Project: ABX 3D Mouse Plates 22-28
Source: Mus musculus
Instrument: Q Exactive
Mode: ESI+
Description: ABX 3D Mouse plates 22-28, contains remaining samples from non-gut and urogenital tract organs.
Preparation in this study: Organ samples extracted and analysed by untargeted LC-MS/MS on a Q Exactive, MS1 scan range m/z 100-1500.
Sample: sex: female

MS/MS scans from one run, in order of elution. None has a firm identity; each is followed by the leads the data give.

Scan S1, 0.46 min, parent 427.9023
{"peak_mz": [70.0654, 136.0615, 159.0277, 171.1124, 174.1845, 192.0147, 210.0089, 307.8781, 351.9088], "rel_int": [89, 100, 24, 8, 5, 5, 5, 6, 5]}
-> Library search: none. No formula scored well. Fragments with one fitting formula: 174.1845 C10H24NO+, 171.1124 C8H15N2O2+, 136.0615 C5H6N5+, 70.0654 C4H8N+. Commonly read as 136.0615 (protonated adenine), 70.0654 (proline immonium), though other structures fit.

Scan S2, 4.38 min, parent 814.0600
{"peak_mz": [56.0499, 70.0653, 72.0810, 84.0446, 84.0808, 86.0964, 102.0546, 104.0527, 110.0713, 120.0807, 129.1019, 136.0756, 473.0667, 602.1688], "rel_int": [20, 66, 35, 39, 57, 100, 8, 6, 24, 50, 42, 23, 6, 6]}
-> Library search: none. No formula scored well. Fragments with one fitting formula: 136.0756 C8H10NO+, 129.1019 C6H13N2O+, 120.0807 C8H10N+, 110.0713 C5H8N3+, 102.0546 C4H8NO2+, 86.0964 C5H12N+, 84.0808 C5H10N+, 84.0446 C4H6NO+, 72.0810 C4H10N+, 70.0653 C4H8N+, 56.0499 C3H6N+. Commonly read as 136.0756 (tyrosine immonium), 120.0807 (phenylalanine immonium), 110.0713 (histidine immonium), though other structures fit.

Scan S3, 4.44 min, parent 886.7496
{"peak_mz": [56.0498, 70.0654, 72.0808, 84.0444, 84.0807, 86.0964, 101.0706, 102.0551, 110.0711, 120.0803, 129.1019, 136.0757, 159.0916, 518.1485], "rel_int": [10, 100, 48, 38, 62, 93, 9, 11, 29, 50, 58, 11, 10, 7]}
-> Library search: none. No formula scored well. Fragments with one fitting formula: 159.0916 C10H11N2+, 136.0757 C8H10NO+, 129.1019 C6H13N2O+, 120.0803 C8H10N+, 110.0711 C5H8N3+, 102.0551 C4H8NO2+, 101.0706 C4H9N2O+, 86.0964 C5H12N+, 84.0807 C5H10N+, 84.0444 C4H6NO+, 72.0808 C4H10N+, 70.0654 C4H8N+, 56.0498 C3H6N+. Commonly read as 120.0803 (phenylalanine immonium), 110.0711 (histidine immonium), 86.0964 (leucine or isoleucine immonium), though other structures fit.
